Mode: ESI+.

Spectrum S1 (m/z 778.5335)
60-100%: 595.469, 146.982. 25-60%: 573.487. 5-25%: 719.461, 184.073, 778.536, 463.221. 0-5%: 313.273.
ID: Ion formula probably C42H78NNaO8P+. Likely class: Glycerophospholipids. Observed at 17.8 min.
Peak formulas, by exact mass: m/z 778.536 C42H78NNaO8P+ (precursor) | m/z 719.461 C39H69NaO8P+ loss of C3H9N | m/z 573.487 C37H65O4+ | m/z 463.221 C23H37NaO6P+ | m/z 146.982 C2H5NaO4P+

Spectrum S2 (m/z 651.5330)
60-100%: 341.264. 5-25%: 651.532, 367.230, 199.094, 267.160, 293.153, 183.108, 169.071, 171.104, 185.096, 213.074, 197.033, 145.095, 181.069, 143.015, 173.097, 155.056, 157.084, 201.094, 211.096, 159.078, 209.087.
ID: The ion is C43H71O4+. A better scan would help confirm this. Much of the strong signal is not assigned to this ion. Observed at 16.7 min.

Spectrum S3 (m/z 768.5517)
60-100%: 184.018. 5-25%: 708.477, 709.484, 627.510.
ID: Ion formula probably C43H79NO8P+. A better scan would help confirm this. Observed at 17.7 min.

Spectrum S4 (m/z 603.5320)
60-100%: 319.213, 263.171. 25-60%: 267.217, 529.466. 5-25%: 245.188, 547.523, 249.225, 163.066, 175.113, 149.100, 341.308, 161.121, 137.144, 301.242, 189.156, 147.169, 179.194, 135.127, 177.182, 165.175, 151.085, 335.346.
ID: The ion is C39H71O4+. A better scan would help confirm this. Observed at 17.5 min.

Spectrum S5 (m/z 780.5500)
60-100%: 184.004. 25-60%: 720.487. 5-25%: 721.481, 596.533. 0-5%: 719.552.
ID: The ion is C44H79NO8P+. A better scan would help confirm this. Observed at 17.5 min.

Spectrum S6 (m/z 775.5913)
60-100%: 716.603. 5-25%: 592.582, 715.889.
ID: Ion formula probably C42H84N2O8P+. A better scan would help confirm this. Observed at 19.3 min.

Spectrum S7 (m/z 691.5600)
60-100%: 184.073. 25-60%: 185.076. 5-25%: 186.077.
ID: Likely inorganic or metal-containing ion. A better scan would help confirm this. Observed at 17.0 min.

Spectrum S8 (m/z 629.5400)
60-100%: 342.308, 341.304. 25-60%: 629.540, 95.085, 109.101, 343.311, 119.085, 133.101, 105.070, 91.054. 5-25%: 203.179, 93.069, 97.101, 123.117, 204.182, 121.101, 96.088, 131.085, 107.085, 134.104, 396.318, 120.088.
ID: Ion formula probably C41H71O4+. Likely class: Glycerolipids. What was isolated is the M+2 isotope of that ion. Observed at 17.2 min.

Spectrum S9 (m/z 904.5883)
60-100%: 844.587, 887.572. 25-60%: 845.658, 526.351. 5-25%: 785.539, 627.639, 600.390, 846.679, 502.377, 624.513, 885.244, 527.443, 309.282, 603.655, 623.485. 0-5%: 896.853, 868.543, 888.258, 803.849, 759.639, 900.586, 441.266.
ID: Ion formula probably C47H87NO13P+. A better scan would help confirm this. Observed at 17.1 min.

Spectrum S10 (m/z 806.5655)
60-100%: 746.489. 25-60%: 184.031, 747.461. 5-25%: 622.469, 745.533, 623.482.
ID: Ion formula probably C46H81NO8P+. A better scan would help confirm this. Observed at 17.6 min.
Peak formulas, by exact mass: m/z 746.489 C43H71O8P+• | m/z 623.482 C44H63O2+ loss of C2H18NO6P

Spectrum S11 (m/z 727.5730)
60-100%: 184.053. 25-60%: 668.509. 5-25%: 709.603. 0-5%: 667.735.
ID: Ion formula probably C41H80N2O6P+. A better scan would help confirm this. Observed at 17.0 min.

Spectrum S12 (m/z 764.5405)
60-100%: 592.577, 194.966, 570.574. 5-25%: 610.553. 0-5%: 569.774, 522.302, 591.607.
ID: Ion formula probably C40H79NO10P+. A better scan would help confirm this. Observed at 16.1 min.

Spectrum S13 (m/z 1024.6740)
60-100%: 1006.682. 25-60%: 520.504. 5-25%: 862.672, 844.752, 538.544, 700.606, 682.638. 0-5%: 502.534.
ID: Ion formula probably C52H98NO18+. Much of the strong signal is not assigned to this ion. Observed at 17.6 min.

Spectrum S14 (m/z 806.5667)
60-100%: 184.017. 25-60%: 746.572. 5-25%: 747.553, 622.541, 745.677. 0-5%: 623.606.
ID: Ion formula probably C46H81NO8P+. A better scan would help confirm this. Observed at 17.9 min.

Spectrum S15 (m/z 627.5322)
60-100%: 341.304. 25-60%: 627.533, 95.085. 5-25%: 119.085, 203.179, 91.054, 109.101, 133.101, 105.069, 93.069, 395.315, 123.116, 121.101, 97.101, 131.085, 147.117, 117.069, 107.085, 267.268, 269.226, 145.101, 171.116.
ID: Ion formula probably C41H71O4+. Observed at 17.0 min.
Peak formulas, by exact mass: m/z 627.533 C41H71O4+ (precursor) | m/z 395.315 C24H43O4+ | m/z 341.304 C21H41O3+ | m/z 269.226 C20H29+ | m/z 267.268 C18H35O+ | m/z 203.179 C15H23+ | m/z 171.116 C13H15+ | m/z 147.117 C11H15+ | m/z 145.101 C11H13+ | m/z 133.101 C10H13+ | m/z 131.085 C10H11+ | m/z 123.116 C9H15+ | m/z 121.101 C9H13+ | m/z 119.085 C9H11+ | m/z 117.069 C9H9+ | m/z 109.101 C8H13+ | m/z 107.085 C8H11+ | m/z 105.069 C8H9+ | m/z 97.101 C7H13+ | m/z 95.085 C7H11+ | m/z 93.069 C7H9+ | m/z 91.054 C7H7+

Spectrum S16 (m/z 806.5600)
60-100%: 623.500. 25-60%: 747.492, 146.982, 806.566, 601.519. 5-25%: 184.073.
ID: Ion formula probably C44H82NNaO8P+. Likely class: Glycerophospholipids. A better scan would help confirm this. Observed at 19.2 min.
Peak formulas, by exact mass: m/z 806.566 C44H82NNaO8P+ (precursor) | m/z 747.492 C41H73NaO8P+ loss of C3H9N | m/z 601.519 C39H69O4+ | m/z 146.982 C2H5NaO4P+

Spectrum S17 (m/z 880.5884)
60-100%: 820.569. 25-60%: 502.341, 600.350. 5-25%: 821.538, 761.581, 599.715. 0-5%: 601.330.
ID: Ion formula probably C45H87NO13P+. A better scan would help confirm this. Observed at 17.4 min.
Peak formulas, by exact mass: m/z 821.538 C42H80NO12P+• | m/z 820.569 C43H83NO11P+ loss of C2H4O2 | m/z 600.350 C27H55NO11P+

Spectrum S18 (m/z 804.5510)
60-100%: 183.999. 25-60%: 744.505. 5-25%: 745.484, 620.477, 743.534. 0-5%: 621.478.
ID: Ion formula probably C46H79NO8P+. A better scan would help confirm this. Observed at 16.9 min.

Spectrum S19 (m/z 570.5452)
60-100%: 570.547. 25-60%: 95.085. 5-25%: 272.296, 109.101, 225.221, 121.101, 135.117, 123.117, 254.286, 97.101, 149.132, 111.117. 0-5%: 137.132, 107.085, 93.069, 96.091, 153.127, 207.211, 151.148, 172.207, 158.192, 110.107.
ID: Fragments with one fitting formula: 153.127 C10H17O+, 151.148 C11H19+, 149.132 C11H17+, 137.132 C10H17+, 135.117 C10H15+, 123.117 C9H15+, 121.101 C9H13+, 111.117 C8H15+, 109.101 C8H13+, 107.085 C8H11+, 97.101 C7H13+, 95.085 C7H11+, 93.069 C7H9+. Observed at 16.3 min.

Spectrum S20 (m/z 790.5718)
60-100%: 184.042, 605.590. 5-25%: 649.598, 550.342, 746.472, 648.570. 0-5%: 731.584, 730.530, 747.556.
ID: Ion formula probably C46H81NO7P+. A better scan would help confirm this. Observed at 19.2 min.

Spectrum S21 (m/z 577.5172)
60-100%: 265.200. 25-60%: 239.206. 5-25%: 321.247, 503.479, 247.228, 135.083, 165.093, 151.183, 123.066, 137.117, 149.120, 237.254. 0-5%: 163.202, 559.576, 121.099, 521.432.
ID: The ion is C37H69O4+. A better scan would help confirm this. Observed at 16.8 min.

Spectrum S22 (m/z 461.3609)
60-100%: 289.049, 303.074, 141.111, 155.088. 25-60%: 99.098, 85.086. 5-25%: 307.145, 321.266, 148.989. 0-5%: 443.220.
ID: The ion is C29H49O4+. A better scan would help confirm this. Much of the strong signal is not assigned to this ion. Observed at 16.8 min.

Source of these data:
Organism: Homo sapiens
Acquired on: LTQ Velos ETD
This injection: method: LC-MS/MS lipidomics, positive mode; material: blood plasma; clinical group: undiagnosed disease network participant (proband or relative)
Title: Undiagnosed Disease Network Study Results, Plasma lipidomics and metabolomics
